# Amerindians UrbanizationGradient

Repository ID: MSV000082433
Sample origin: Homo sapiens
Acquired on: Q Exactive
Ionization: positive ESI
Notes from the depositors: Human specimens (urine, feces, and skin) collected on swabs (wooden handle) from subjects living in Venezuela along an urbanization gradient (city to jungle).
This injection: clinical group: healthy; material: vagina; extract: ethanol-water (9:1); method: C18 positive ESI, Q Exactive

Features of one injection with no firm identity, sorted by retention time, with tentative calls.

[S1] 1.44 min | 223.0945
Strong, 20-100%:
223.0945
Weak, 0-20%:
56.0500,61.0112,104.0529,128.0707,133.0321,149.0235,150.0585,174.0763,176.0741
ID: By mass alone: 56.0500 C3H6N+. Formula: undetermined. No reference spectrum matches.

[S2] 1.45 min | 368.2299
Strong, 20-100%:
72.0811 [C4H10N+],110.0713 [C5H8N3+],166.0614 [C7H8N3O2+],220.1088 [C11H14N3O2+],237.1349 [C11H17N4O2+],269.1606 [C12H21N4O3+],368.2289 [precursor]
Weak, 0-20%:
164.1185 [C9H14N3+],209.1404 [C10H17N4O+],251.1496 [C12H19N4O2+]
ID: [M+H]+ of C17H29N5O4; a weak lead is CC(C)CC(NC(=O)C(Cc1cnc[nH]1)NC(=O)C(N)C(C)C)C(=O)O or something close to it. Class: Polypeptides. Estimated probability 0.52.
Candidates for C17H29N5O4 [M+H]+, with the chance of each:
  CCC(C)C(NC(=O)C(Cc1cnc[nH]1)NC(=O)C(N)C(C)C)C(=O)O 0.12
  CC(C)CC(NC(=O)C(Cc1cnc[nH]1)NC(=O)C(N)C(C)C)C(=O)O 0.12
  something else 0.76

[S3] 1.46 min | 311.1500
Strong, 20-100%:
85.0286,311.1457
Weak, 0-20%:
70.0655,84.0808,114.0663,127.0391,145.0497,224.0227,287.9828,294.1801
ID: By mass alone: 85.0286 C4H5O2+, 84.0808 C5H10N+, 70.0655 C4H8N+. Formula: undetermined. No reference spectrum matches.

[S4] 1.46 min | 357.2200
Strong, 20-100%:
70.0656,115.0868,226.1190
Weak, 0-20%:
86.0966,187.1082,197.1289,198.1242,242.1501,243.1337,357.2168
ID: By mass alone: 115.0868 C5H11N2O+, 86.0966 C5H12N+, 70.0656 C4H8N+. Formula: undetermined. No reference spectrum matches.

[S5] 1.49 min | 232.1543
Strong, 20-100%:
72.0812,120.0808,179.1069 [C11H15O2+],197.1175 [C11H17O3+]
Weak, 0-20%:
70.0656,85.0649 [C5H9O+],86.0967,99.0443 [C5H7O2+],161.0967 [C11H13O+],197.0813
ID: The ion is C11H22NO4+. A better scan would help confirm this. Estimated probability 0.98.

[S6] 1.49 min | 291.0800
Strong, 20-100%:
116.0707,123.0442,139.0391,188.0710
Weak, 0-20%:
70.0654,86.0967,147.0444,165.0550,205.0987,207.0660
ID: Formula candidates: C14H15N2O3S+ (86% of fragment height). If right, neutral C14H14N2O3S, [M+H]+. If C14H15N2O3S+: peaks explained: 205.0987 C11H13N2O2+, 188.0710 C11H10NO2+, 165.0550 C9H9O3+, 147.0444 C9H7O2+, 139.0391 C7H7O3+, 123.0442 C7H7O2+, 116.0707 C5H10NO2+, 70.0654 C4H8N+. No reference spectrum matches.

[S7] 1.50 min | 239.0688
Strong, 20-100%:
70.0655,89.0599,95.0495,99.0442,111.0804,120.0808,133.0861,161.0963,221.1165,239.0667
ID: By mass alone: 120.0808 C8H10N+, 95.0495 C6H7O+, 89.0599 C4H9O2+, 70.0655 C4H8N+. Formula: undetermined. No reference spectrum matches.

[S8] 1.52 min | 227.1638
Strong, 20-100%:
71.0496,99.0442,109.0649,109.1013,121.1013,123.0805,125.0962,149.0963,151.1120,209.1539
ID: Precursor loses H2O to 209.1539. By mass alone: 109.1013 C8H13+, 71.0496 C4H7O+. Formula: undetermined. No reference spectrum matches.

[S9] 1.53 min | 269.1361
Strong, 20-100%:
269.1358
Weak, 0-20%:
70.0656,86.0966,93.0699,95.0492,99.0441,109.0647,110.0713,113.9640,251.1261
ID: Precursor loses H2O to 251.1261. By mass alone: 93.0699 C7H9+, 86.0966 C5H12N+, 70.0656 C4H8N+. Formula: undetermined. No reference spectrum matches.

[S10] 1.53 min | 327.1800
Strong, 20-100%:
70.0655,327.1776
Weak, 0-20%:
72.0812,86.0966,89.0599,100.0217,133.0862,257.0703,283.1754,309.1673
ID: By mass alone: 89.0599 C4H9O2+, 86.0966 C5H12N+, 72.0812 C4H10N+, 70.0655 C4H8N+. Formula: undetermined. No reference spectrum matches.

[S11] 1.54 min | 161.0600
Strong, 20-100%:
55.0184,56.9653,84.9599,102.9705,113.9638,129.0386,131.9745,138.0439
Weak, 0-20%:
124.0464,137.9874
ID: Tentative composition C10H9O2+. This spectrum alone may not be enough to confirm it. Much of the strong signal is not assigned to this ion.

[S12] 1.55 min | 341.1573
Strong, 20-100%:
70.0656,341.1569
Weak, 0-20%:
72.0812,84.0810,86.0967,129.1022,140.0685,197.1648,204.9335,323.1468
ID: Precursor loses H2O to 323.1468. By mass alone: 86.0967 C5H12N+, 84.0810 C5H10N+, 72.0812 C4H10N+, 70.0656 C4H8N+. Formula: undetermined. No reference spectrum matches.

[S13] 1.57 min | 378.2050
Strong, 20-100%:
70.0656 [C4H8N+],72.0812 [C4H10N+],116.0708 [C5H10NO2+],136.0759 [C8H10NO+],181.0497 [C9H9O4+],235.1445 [C13H19N2O2+]
Weak, 0-20%:
86.0967 [C5H12N+],169.1340 [C9H17N2O+],170.0575,263.1388 [C14H19N2O3+]
ID: [M+H]+ of C19H27N3O5; a weak lead is Tyr-Val-Pro, CC(C)C(NC(=O)C(N)Cc1ccc(O)cc1)C(=O)N1CCCC1C(=O)O or something close to it. Estimated probability 0.52.
Candidates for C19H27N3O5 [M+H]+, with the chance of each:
  Val-Tyr-Pro, CC(C)C(N)C(=O)NC(Cc1ccc(O)cc1)C(=O)N1CCCC1C(=O)O 0.27
  Tyr-Val-Pro, CC(C)C(NC(=O)C(N)Cc1ccc(O)cc1)C(=O)N1CCCC1C(=O)O 0.20
  something else 0.53

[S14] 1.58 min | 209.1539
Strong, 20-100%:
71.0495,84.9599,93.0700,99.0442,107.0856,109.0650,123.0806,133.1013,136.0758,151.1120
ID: By mass alone: 107.0856 C8H11+, 93.0700 C7H9+, 71.0495 C4H7O+. Formula: undetermined. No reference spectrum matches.

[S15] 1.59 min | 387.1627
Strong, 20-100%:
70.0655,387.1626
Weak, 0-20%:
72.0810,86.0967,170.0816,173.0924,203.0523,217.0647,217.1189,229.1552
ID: By mass alone: 86.0967 C5H12N+, 72.0810 C4H10N+, 70.0655 C4H8N+. Formula: undetermined. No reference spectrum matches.

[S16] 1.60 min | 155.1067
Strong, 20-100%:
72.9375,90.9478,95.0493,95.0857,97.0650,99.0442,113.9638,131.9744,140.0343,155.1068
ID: C9H15O2+; most likely C9H14O2 as [M+H]+. No structure assigned. Much of the strong signal is not assigned to this ion.

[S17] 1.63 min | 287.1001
Strong, 20-100%:
116.0708 [C5H10NO2+],270.0740 [C13H13NNaO4+],287.1004 [precursor]
Weak, 0-20%:
70.0656 [C4H8N+],72.0812 [C4H10N+],86.0966 [C5H12N+],123.0530 [C4H8N2NaO+],143.1181,151.0484 [C5H8N2NaO2+],152.0321 [C5H7NNaO3+]
ID: [M+Na]+ of C13H16N2O4; best candidate, uncertain: Phenylacetylglutamine, NC(=O)CCC(NC(=O)Cc1ccccc1)C(=O)O. Class: Carboxylic acids and derivatives. Estimated probability 0.54.
Candidates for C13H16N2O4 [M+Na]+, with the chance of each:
  Phenylacetylglutamine, NC(=O)CCC(NC(=O)Cc1ccccc1)C(=O)O 0.54
  something else 0.46

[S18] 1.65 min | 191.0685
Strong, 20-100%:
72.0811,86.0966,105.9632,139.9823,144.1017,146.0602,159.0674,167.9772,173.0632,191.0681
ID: By mass alone: 86.0966 C5H12N+, 72.0811 C4H10N+. Formula: undetermined. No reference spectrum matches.

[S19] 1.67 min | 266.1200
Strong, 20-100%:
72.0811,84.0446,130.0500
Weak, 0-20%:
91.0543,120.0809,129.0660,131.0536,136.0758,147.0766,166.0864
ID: By mass alone: 120.0809 C8H10N+, 91.0543 C7H7+, 84.0446 C4H6NO+, 72.0811 C4H10N+. Formula: undetermined. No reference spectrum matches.

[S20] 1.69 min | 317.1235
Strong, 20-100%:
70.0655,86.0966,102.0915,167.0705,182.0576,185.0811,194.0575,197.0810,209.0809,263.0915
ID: Precursor loses 3 H2O to 263.0915, C5H8O4 to 185.0811. By mass alone: 86.0966 C5H12N+, 70.0655 C4H8N+. Formula: undetermined. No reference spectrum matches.

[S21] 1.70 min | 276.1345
Strong, 20-100%:
188.0708 [C11H10NO2+],205.0975 [C11H13N2O2+]
Weak, 0-20%:
99.0554 [C4H7N2O+],130.0653 [C9H8N+],132.0810 [C9H10N+],146.0602 [C9H8NO+],159.0917 [C10H11N2+],187.0869,189.0742,230.1294 [C13H16N3O+]
ID: [M+H]+ of C14H17N3O3; probably Alanyl-tryptophan, CC(N)C(=O)NC(Cc1c[nH]c2ccccc12)C(=O)O or a near isomer. Class: Carboxylic acids and derivatives. Estimated probability 0.74.
Candidates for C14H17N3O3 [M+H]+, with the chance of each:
  Alanyl-tryptophan, CC(N)C(=O)NC(Cc1c[nH]c2ccccc12)C(=O)O 0.74
  something else 0.26

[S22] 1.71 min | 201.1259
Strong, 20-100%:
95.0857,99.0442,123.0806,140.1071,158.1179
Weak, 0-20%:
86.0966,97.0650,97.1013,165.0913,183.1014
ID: By mass alone: 97.1013 C7H13+, 95.0857 C7H11+. Formula: undetermined. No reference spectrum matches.

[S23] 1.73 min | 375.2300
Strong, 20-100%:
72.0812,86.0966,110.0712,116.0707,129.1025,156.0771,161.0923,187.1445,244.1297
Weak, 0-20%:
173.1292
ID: By mass alone: 116.0707 C5H10NO2+, 86.0966 C5H12N+, 72.0812 C4H10N+. Formula: undetermined. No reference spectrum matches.

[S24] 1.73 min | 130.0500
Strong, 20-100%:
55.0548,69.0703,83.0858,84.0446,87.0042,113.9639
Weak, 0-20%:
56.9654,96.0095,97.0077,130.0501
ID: The ion is C5H8NO3+. Much of the strong signal is not assigned to this ion.

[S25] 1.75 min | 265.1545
Strong, 20-100%:
72.0811 [C4H10N+],130.0500 [C5H8NO3+]
Weak, 0-20%:
55.0548 [C4H7+],84.0446,91.0543,120.0809 [C8H10N+],129.0659,136.0758,166.0865 [C9H12NO2+],265.1552 [precursor]
ID: [M+H]+ of C14H20N2O3; probably Valylphenylalanine, CC(C)C(N)C(=O)NC(Cc1ccccc1)C(=O)O or a near isomer. Class: Carboxylic acids and derivatives. Estimated probability 0.72.
Candidates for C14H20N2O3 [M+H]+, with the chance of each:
  Valylphenylalanine, CC(C)C(N)C(=O)NC(Cc1ccccc1)C(=O)O 0.72
  something else 0.28

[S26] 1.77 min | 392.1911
Strong, 20-100%:
149.0235 [C8H5O3+],163.0755 [C10H11O2+],167.0705 [C9H11O3+],195.1017 [C11H15O3+],213.1124 [C11H17O4+]
Weak, 0-20%:
70.0655,71.0859 [C5H11+],107.0492 [C7H7O+],137.0600 [C8H9O2+],150.0268
ID: [M+NH4]+ of C17H26O9; a weak lead is Dihydrosyringin, COc1cc(CCCO)cc(OC)c1OC1OC(CO)C(O)C(O)C1O or something close to it. Class: Organooxygen compounds. Estimated probability 0.61.
Candidates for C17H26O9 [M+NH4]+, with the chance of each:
  Dihydrosyringin, COc1cc(CCCO)cc(OC)c1OC1OC(CO)C(O)C(O)C1O 0.61
  something else 0.39

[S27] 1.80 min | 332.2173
Strong, 20-100%:
137.0599 [C8H9O2+],167.0705 [C9H11O3+],173.1287 [C8H17N2O2+],201.1235 [C9H17N2O3+]
Weak, 0-20%:
72.0811 [C4H10N+],74.0604 [C3H8NO+],86.0966 [C5H12N+],101.0711 [C4H9N2O+],128.1071 [C7H14NO+],129.1024 [C6H13N2O+]
ID: C15H30N3O5+; most likely C15H29N3O5 as [M+H]+. No structure assigned. Estimated probability 0.87.
Candidates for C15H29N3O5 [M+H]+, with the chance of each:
  Thr-Val-Leu, CC(C)CC(NC(=O)C(NC(=O)C(N)C(C)O)C(C)C)C(=O)O 0.17
  Thr-Val-Ile, CCC(C)C(NC(=O)C(NC(=O)C(N)C(C)O)C(C)C)C(=O)O 0.09
  something else 0.74

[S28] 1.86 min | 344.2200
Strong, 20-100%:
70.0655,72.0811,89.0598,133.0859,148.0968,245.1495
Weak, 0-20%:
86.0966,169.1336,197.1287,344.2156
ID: By mass alone: 148.0968 C6H14NO3+, 89.0598 C4H9O2+, 86.0966 C5H12N+, 72.0811 C4H10N+, 70.0655 C4H8N+. Formula candidates: C16H30N3O5+ (96% of fragment height). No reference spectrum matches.

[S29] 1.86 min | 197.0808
Strong, 20-100%:
73.0287 [C3H5O2+],125.0598 [C7H9O2+],151.0391 [C8H7O3+],179.0704 [C10H11O3+]
Weak, 0-20%:
137.0600,137.0961,149.0600,151.0748 [C9H11O2+],179.1052,197.0809 [precursor]
ID: [M+H]+ of C10H12O4; best candidate, uncertain: beta-Hydroxypropiovanillone, COc1cc(C(=O)CCO)ccc1O. Class: Organooxygen compounds. Estimated probability 0.57.
Candidates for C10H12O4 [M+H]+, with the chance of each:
  beta-Hydroxypropiovanillone, COc1cc(C(=O)CCO)ccc1O 0.57
  3-hydroxy-1-(3-hydroxy-4-methoxyphenyl)propan-1-one, COc1ccc(C(=O)CCO)cc1O 0.03
  something else 0.40

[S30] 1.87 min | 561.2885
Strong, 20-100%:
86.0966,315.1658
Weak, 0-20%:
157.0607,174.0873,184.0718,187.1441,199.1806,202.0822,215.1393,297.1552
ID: By mass alone: 157.0607 C6H9N2O3+, 86.0966 C5H12N+. Formula: undetermined. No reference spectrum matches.
